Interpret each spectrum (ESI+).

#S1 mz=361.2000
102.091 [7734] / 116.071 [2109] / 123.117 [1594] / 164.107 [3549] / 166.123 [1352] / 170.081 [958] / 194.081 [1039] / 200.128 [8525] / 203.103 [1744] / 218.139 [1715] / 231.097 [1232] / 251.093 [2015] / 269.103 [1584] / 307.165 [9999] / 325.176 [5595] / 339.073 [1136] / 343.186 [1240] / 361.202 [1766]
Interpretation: Fragments with one fitting formula: 166.123 C10H16NO+, 164.107 C10H14NO+, 123.117 C9H15+, 116.071 C5H10NO2+, 102.091 C5H12NO+. Formula: undetermined. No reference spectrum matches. Eluted at 74 s.

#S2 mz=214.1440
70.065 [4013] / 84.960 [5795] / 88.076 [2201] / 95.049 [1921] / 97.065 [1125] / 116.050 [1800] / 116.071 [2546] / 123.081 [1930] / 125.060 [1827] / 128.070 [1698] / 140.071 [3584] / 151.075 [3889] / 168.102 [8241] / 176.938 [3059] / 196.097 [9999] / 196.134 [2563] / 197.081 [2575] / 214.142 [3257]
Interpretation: Likely formula C11H19NO3 ([M+H]+, ion C11H20NO3+). Confidence 0.76. Eluted at 66 s.
Annotated peaks: 70.065 C4H8N+ (C7H12O3 lost); 88.076 C4H10NO+ (C7H10O2 lost); 95.049 C6H7O+ (C5H13NO2 lost); 97.065 C6H9O+ (C5H11NO2 lost); 116.050 C8H6N+ (C3H14O3 lost); 116.071 C5H10NO2+ (C6H10O lost); 123.081 C8H11O+ (C3H9NO2 lost); 125.060 C7H9O2+ (C4H11NO lost); 128.070 C6H10NO2+ (C5H10O lost); 140.071 C7H10NO2+ (C4H10O lost); 151.075 C9H11O2+ (C2H9NO lost); 168.102 C9H14NO2+ (C2H6O lost); 196.134 C11H18NO2+ (H2O lost); 214.142 C11H20NO3+ (precursor)

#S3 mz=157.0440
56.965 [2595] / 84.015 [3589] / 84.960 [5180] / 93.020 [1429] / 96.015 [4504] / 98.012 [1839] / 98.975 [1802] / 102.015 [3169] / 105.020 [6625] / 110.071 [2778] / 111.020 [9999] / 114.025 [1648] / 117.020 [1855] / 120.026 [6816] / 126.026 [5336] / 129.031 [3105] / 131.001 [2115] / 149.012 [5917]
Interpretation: Formula: undetermined. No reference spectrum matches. Eluted at 18 s.

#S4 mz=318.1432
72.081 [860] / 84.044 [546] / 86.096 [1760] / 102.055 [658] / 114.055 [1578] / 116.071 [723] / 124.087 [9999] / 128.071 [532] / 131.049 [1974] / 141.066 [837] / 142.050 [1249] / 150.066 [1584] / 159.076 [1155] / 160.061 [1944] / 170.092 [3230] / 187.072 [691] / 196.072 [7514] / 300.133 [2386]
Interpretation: Losses from the precursor: H2O to 300.133. Tentative formulas, best first: C16H20N3O4+, score 0.68. If right, neutral C16H19N3O4, [M+H]+. If C16H20N3O4+: fragments: 300.133 C16H18N3O3+, 196.072 C8H10N3O3+, 187.072 C7H11N2O4+, 170.092 C7H12N3O2+, 160.061 C6H10NO4+, 159.076 C6H11N2O3+, 150.066 C7H8N3O+, 142.050 C6H8NO3+, 141.066 C6H9N2O2+, 131.049 C9H7O+, 128.071 C6H10NO2+, 124.087 C6H10N3+, 116.071 C5H10NO2+, 114.055 C5H8NO2+, 102.055 C4H8NO2+, 86.096 C5H12N+, 84.044 C4H6NO+, 72.081 C4H10N+. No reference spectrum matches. Eluted at 44 s.

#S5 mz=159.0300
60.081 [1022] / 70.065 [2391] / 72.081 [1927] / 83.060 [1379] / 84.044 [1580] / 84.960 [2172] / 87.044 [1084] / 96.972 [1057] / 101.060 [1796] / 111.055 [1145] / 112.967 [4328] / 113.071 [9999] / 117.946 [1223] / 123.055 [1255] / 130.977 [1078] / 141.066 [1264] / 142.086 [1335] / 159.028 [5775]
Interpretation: Fragments with one fitting formula: 123.055 C6H7N2O+, 111.055 C5H7N2O+, 87.044 C4H7O2+, 83.060 C4H7N2+. Formula: undetermined. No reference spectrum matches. Eluted at 17 s.

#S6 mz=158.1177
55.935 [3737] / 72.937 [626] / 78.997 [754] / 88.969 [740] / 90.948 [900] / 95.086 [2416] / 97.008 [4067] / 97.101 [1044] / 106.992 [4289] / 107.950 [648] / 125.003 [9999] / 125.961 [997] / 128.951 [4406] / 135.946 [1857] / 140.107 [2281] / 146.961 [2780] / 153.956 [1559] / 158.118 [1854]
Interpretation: Composition C8H16NO2+; not identified further. Some main peaks are unassigned, so the spectrum may be mixed. Eluted at 80 s.

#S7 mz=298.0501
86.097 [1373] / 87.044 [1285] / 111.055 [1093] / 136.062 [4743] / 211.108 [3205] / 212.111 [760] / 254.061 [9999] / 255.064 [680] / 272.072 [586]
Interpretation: Losses from the precursor: CO2 to 254.061. Fragments with one fitting formula: 111.055 C5H7N2O+, 87.044 C4H7O2+, 86.097 C5H12N+. Formula: undetermined. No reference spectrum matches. Eluted at 66 s.

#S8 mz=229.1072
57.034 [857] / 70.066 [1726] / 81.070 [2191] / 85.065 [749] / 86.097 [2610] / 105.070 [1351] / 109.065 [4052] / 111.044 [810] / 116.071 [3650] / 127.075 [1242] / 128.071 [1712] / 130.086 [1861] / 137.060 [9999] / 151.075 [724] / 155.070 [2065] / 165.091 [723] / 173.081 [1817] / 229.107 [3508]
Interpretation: Fragments with one fitting formula: 155.070 C8H11O3+, 111.044 C6H7O2+, 109.065 C7H9O+, 105.070 C8H9+, 86.097 C5H12N+, 85.065 C5H9O+, 81.070 C6H9+, 70.066 C4H8N+, 57.034 C3H5O+. Commonly read as 86.097 (leucine or isoleucine immonium), 70.066 (proline immonium), though other structures fit. Formula: undetermined. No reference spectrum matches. Eluted at 85 s.

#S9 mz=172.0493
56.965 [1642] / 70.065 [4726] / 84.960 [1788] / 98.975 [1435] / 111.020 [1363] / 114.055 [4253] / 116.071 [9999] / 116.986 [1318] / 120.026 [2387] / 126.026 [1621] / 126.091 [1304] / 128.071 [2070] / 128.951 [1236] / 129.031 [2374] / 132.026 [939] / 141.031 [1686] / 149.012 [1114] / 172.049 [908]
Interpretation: Fragments with one fitting formula: 114.055 C5H8NO2+. Formula: undetermined. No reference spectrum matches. Eluted at 19 s.

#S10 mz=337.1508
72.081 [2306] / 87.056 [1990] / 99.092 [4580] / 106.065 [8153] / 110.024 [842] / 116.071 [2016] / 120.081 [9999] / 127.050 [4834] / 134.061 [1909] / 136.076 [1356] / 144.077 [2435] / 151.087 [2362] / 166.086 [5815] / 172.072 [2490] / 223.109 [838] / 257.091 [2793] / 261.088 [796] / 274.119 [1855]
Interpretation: Tentative composition C15H21N4O5+. Confidence 0.53. Eluted at 65 s.
Annotated peaks: 72.081 C4H10N+; 87.056 C3H7N2O+; 99.092 C5H11N2+; 106.065 C7H8N+; 110.024 C5H4NO2+; 116.071 C5H10NO2+; 120.081 C8H10N+; 127.050 C5H7N2O2+; 134.061 C8H8NO+; 136.076 C8H10NO+; 144.077 C5H10N3O2+ (C10H11NO3 lost); 151.087 C8H11N2O+ (C7H10N2O4 lost); 166.086 C9H12NO2+ (C6H9N3O3 lost); 172.072 C6H10N3O3+ (C9H11NO2 lost); 223.109 C11H15N2O3+ (C4H6N2O2 lost); 257.091 C14H13N2O3+ (CH8N2O2 lost); 261.088 C13H13N2O4+ (C2H8N2O lost); 274.119 C14H16N3O3+ (CH5NO2 lost)
Ranked candidates for C15H20N4O5 [M+H]+: Asn-Gly-Phe, NC(=O)CC(N)C(=O)NCC(=O)NC(Cc1ccccc1)C(=O)O: 0.12; Gly-Asn-Phe, NCC(=O)NC(CC(N)=O)C(=O)NC(Cc1ccccc1)C(=O)O: 0.07; NCC(=O)NCC(=O)NCC(=O)NC(Cc1ccccc1)C(=O)O (in silico): 0.04; none of these: 0.77

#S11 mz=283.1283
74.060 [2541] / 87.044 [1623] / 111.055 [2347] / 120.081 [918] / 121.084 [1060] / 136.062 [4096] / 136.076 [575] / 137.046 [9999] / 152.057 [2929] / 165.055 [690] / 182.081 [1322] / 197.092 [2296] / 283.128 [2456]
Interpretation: Composition C13H19N2O5+; not identified further. This scan alone may not settle the call. Eluted at 28 s.

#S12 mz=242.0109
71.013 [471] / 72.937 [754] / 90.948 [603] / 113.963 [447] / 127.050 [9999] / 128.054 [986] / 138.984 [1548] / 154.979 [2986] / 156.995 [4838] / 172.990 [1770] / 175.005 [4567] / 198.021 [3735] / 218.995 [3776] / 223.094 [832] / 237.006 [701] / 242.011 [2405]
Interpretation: Reads as iron adduct ion (FeC8H12NO4+). Confidence 0.91. Eluted at 46 s.

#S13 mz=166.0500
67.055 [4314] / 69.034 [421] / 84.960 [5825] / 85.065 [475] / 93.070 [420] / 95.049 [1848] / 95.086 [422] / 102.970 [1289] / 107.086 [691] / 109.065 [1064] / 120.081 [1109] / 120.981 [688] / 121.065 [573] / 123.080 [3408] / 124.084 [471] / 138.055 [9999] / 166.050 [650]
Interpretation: Tentative composition C8H8NO3+. The call may need more than this one scan. Confidence 0.82. Eluted at 77 s.
Annotated peaks: 67.055 C5H7+ (C3HNO3 lost); 69.034 C4H5O+ (C4H3NO2 lost); 95.049 C6H7O+ (C2HNO2 lost); 138.055 C7H8NO2+ (CO lost); 166.050 C8H8NO3+ (precursor)

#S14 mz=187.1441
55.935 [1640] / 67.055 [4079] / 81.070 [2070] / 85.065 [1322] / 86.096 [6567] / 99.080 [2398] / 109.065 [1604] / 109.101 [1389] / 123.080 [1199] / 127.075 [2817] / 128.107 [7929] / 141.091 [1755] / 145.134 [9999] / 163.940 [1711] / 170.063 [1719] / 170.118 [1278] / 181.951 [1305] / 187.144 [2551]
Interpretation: [M+H]+ of C9H18N2O2, probably N-(5-acetamidopentyl)acetamide, CC(=O)NCCCCCNC(C)=O. Class: Carboxylic acids and derivatives. Confidence 0.74. Eluted at 45 s.
Annotated peaks: 67.055 C5H7+ (C4H12N2O2 lost); 81.070 C6H9+ (C3H10N2O2 lost); 85.065 C5H9O+ (C4H10N2O lost); 86.096 C5H12N+ (C4H7NO2 lost); 99.080 C6H11O+ (C3H8N2O lost); 109.065 C7H9O+ (C2H10N2O lost); 109.101 C8H13+ (CH6N2O2 lost); 123.080 C8H11O+ (CH8N2O lost); 127.075 C7H11O2+ (C2H8N2 lost); 128.107 C7H14NO+ (piece *CCCCCNC(C)=O); 141.091 C8H13O2+ (CH6N2 lost); 145.134 C7H17N2O+ (C2H2O lost); 170.118 C9H16NO2+ (NH3 lost); 187.144 C9H19N2O2+ (precursor)
Ranked candidates for C9H18N2O2 [M+H]+: N-(5-acetamidopentyl)acetamide, CC(=O)NCCCCCNC(C)=O: 0.74; none of these: 0.26

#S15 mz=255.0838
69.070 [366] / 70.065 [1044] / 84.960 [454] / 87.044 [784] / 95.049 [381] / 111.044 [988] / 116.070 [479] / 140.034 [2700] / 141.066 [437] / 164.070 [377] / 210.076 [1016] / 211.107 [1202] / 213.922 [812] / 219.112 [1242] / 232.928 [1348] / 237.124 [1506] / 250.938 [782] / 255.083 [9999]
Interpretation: Fragments with one fitting formula: 116.070 C5H10NO2+, 87.044 C4H7O2+, 70.065 C4H8N+, 69.070 C5H9+. Commonly read as 70.065 (proline immonium), though other structures fit. Formula: undetermined. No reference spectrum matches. Eluted at 44 s.

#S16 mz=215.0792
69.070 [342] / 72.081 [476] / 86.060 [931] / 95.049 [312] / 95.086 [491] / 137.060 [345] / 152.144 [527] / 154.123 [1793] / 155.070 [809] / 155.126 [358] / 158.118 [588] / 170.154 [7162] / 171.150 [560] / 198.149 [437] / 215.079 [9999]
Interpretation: Fragments with one fitting formula: 155.070 C8H11O3+, 95.086 C7H11+, 86.060 C4H8NO+, 72.081 C4H10N+. Formula: undetermined. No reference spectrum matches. Eluted at 88 s.

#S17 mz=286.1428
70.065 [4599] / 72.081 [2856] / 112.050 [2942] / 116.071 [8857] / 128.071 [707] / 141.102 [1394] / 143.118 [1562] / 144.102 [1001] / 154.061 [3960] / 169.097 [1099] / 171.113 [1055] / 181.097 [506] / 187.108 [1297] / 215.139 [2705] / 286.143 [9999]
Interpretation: Fragments with one fitting formula: 144.102 C7H14NO2+, 143.118 C7H15N2O+, 141.102 C7H13N2O+, 128.071 C6H10NO2+, 116.071 C5H10NO2+, 112.050 C4H6N3O+, 72.081 C4H10N+, 70.065 C4H8N+. Commonly read as 70.065 (proline immonium), though other structures fit. Formula: undetermined. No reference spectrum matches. Eluted at 30 s.

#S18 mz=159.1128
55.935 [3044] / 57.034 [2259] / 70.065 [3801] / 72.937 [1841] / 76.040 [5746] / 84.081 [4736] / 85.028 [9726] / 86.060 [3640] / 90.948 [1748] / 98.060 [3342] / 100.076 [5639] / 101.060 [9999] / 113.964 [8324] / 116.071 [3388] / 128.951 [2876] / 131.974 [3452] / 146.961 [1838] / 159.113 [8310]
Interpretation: Likely formula C7H14N2O2 ([M+H]+, ion C7H15N2O2+). Confidence 0.70. Eluted at 25 s.
Annotated peaks: 57.034 C3H5O+ (C4H10N2O lost); 70.065 C4H8N+ (C3H7NO2 lost); 76.040 C2H6NO2+ (C5H9N lost); 84.081 C5H10N+ (C2H5NO2 lost); 85.028 C4H5O2+ (C3H10N2 lost); 86.060 C4H8NO+ (C3H7NO lost); 98.060 C5H8NO+ (C2H7NO lost); 100.076 C5H10NO+ (C2H5NO lost); 101.060 C5H9O2+ (C2H6N2 lost); 116.071 C5H10NO2+ (C2H5N lost); 159.113 C7H15N2O2+ (precursor)

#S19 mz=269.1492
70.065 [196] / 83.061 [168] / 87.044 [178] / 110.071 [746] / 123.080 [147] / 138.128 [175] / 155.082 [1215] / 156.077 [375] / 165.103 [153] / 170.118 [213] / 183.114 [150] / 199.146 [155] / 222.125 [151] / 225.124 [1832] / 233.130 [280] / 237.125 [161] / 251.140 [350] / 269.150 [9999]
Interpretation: Tentative composition C13H21N2O4+. Confidence 0.58. Eluted at 88 s.
Annotated peaks: 70.065 C4H8N+ (C9H13NO4 lost); 83.061 C4H7N2+ (C9H14O4 lost); 87.044 C4H7O2+ (C9H14N2O2 lost); 123.080 C8H11O+ (C5H10N2O3 lost); 138.128 C9H16N+ (C4H5NO4 lost); 155.082 C7H11N2O2+ (C6H10O2 lost); 165.103 C9H13N2O+ (C4H8O3 lost); 170.118 C9H16NO2+ (C4H5NO2 lost); 183.114 C9H15N2O2+ (C4H6O2 lost); 225.124 C11H17N2O3+ (C2H4O lost); 237.125 C12H17N2O3+ (CH4O lost); 269.150 C13H21N2O4+ (precursor)

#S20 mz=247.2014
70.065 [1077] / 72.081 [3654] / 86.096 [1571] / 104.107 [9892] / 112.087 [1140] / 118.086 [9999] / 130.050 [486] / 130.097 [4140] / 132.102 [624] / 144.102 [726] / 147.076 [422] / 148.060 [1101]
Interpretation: Tentative composition C12H27N2O3+. Confidence 0.70. Eluted at 17 s.
Annotated peaks: 70.065 C4H8N+ (C8H19NO3 lost); 72.081 C4H10N+ (C8H17NO3 lost); 86.096 C5H12N+ (C7H15NO3 lost); 104.107 C5H14NO+ (C7H13NO2 lost); 118.086 C5H12NO2+ (C7H15NO lost); 130.050 C5H8NO3+ (C7H19N lost); 144.102 C7H14NO2+ (C5H13NO lost); 147.076 C5H11N2O3+ (C7H16 lost)

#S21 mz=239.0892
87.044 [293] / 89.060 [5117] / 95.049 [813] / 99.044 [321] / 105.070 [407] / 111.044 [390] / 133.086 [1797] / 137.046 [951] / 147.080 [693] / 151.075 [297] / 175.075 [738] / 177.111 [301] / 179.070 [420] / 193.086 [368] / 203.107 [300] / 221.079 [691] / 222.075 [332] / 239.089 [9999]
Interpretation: Likely formula C10H16O5 ([M+Na]+, ion C10H16NaO5+). Confidence 0.87. Eluted at 74 s.
Annotated peaks: 87.044 C4H7O2+ (C6H9NaO3 lost); 89.060 C4H9O2+ (C6H7NaO3 lost); 95.049 C6H7O+ (C4H9NaO4 lost); 99.044 C5H7O2+ (C5H9NaO3 lost); 105.070 C8H9+ (C2H7NaO5 lost); 111.044 C6H7O2+ (C4H9NaO3 lost); 133.086 C6H13O3+ (C4H3NaO2 lost); 147.080 C10H11O+ (H5NaO4 lost); 151.075 C9H11O2+ (CH5NaO3 lost); 179.070 C10H11O3+ (H5NaO2 lost); 221.079 C10H14NaO4+ (H2O lost); 239.089 C10H16NaO5+ (precursor)

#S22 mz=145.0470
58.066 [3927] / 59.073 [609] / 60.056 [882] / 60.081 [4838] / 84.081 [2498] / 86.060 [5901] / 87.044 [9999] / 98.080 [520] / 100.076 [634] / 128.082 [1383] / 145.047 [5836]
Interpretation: Formula: undetermined. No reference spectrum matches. Eluted at 15 s.

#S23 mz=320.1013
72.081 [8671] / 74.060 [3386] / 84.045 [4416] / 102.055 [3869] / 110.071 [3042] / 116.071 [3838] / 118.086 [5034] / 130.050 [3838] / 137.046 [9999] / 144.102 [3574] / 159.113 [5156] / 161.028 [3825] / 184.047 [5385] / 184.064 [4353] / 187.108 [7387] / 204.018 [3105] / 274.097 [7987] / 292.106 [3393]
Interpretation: Losses from the precursor: CO to 292.106, CH2O2 to 274.097. Fragments with one fitting formula: 144.102 C7H14NO2+, 137.046 C5H5N4O+, 130.050 C5H8NO3+, 118.086 C5H12NO2+, 116.071 C5H10NO2+, 110.071 C5H8N3+, 102.055 C4H8NO2+, 84.045 C4H6NO+, 74.060 C3H8NO+, 72.081 C4H10N+. Commonly read as 110.071 (histidine immonium), 84.045 (glutamate or glutamine fragment), though other structures fit. Tentative formulas, best first: C10H18N5O5S+, score 0.16. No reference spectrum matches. Eluted at 20 s.

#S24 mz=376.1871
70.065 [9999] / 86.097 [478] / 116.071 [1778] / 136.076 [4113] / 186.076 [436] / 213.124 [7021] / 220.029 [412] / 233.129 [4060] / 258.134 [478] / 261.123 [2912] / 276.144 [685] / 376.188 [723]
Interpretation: Likely Tyr-Pro-Pro, NC(Cc1ccc(O)cc1)C(=O)N1CCCC1C(=O)N1CCCC1C(=O)O or a close isomer (C19H25N3O5, [M+H]+). Class: Polypeptides. Confidence 0.75. Eluted at 75 s.
Annotated peaks: 70.065 C4H8N+; 86.097 C5H12N+; 116.071 C5H10NO2+; 136.076 C8H10NO+; 186.076 C8H12NO4+ (C11H14N2O lost); 213.124 C10H17N2O3+ (C9H9NO2 lost); 233.129 C13H17N2O2+ (C6H9NO3 lost); 258.134 C12H20NO5+ (C7H6N2 lost); 261.123 C14H17N2O3+ (C5H9NO2 lost); 376.188 C19H26N3O5+ (precursor)
Ranked candidates for C19H25N3O5 [M+H]+: Tyr-Pro-Pro, NC(Cc1ccc(O)cc1)C(=O)N1CCCC1C(=O)N1CCCC1C(=O)O: 0.75; none of these: 0.25

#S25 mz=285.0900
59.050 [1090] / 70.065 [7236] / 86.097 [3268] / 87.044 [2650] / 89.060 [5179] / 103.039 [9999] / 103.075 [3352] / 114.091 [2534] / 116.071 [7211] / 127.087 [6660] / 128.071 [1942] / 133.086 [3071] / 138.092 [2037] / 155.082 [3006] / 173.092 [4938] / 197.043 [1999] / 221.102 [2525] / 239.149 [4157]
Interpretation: Tentative formulas, best first: C12H17N2O4S+, score 0.55. If right, neutral C12H16N2O4S, [M+H]+. If C12H17N2O4S+: assigned ions: 173.092 C7H13N2O3+, 155.082 C7H11N2O2+, 138.092 C8H12NO+, 133.086 C6H13O3+, 128.071 C6H10NO2+, 127.087 C6H11N2O+, 116.071 C5H10NO2+, 114.091 C6H12NO+, 103.075 C5H11O2+, 103.039 C4H7O3+, 89.060 C4H9O2+, 87.044 C4H7O2+, 86.097 C5H12N+, 70.065 C4H8N+, 59.050 C3H7O+. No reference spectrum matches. Eluted at 61 s.

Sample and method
Source given for the study: environmental samples
Instrument: Q Exactive
Preparation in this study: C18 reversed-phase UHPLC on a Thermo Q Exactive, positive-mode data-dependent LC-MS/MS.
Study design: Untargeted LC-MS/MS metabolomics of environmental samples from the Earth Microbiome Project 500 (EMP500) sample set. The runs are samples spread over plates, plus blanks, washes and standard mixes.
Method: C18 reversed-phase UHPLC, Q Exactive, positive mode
Project: EMP 500 Metabolomics
Repository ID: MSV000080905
